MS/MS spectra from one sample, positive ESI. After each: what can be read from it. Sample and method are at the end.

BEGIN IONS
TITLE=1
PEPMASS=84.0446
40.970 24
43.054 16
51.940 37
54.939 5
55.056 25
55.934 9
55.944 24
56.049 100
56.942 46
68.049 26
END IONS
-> Mass differences fit CO to 56.049. Fragments with one fitting formula: 68.049 C4H6N+, 56.049 C3H6N+. No confident formula. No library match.

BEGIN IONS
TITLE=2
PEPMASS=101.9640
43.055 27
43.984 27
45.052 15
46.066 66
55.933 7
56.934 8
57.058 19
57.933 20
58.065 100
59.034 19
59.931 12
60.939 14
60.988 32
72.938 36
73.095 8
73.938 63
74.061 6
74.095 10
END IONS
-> No confident formula. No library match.

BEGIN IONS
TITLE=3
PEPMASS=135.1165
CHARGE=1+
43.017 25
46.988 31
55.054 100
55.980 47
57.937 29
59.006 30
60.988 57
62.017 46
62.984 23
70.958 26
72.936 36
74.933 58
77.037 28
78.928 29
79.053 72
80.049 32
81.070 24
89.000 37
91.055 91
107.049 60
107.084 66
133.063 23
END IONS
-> Composition C10H15+; not identified further. Much of the strong signal is not assigned to this ion.

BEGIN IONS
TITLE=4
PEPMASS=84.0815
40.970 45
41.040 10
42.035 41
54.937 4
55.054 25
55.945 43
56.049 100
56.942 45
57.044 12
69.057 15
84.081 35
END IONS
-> C5H10N+; most likely C5H9N as [M+H]+. No structure assigned.

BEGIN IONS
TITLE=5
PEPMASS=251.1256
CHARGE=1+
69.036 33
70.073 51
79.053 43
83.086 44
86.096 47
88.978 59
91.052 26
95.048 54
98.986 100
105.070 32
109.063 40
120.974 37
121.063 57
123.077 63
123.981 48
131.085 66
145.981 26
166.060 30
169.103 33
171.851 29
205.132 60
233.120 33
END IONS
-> Fragments with one fitting formula: 131.085 C10H11+, 86.096 C5H12N+, 83.086 C6H11+. No confident formula. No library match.

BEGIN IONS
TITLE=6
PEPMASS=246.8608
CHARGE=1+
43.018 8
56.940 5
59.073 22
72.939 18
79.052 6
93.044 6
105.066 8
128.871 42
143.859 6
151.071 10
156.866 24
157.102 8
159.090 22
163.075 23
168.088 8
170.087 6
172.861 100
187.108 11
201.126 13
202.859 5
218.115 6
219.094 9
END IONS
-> Mass differences fit C2H2O3 to 172.861. Fragments with one fitting formula: 43.018 C2H3O+. No confident formula. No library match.

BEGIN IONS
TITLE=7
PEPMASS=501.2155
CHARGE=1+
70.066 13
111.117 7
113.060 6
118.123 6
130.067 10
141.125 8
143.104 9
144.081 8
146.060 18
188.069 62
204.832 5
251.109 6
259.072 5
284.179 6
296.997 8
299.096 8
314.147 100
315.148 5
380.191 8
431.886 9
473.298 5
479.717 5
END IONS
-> Fragments with one fitting formula: 144.081 C10H10N+, 118.123 C6H16NO+, 113.060 C6H9O2+, 111.117 C8H15+, 70.066 C4H8N+. No confident formula. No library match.

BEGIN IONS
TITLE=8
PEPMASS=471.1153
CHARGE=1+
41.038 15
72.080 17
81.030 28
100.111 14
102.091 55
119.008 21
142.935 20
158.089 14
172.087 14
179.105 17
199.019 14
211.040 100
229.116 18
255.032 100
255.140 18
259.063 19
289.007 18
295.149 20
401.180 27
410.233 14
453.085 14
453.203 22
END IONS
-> Fragments with one fitting formula: 41.038 C3H5+. No confident formula. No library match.

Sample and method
Species: Homo sapiens
Mass spectrometer: 6545 Q-TOF LC/MS
Study: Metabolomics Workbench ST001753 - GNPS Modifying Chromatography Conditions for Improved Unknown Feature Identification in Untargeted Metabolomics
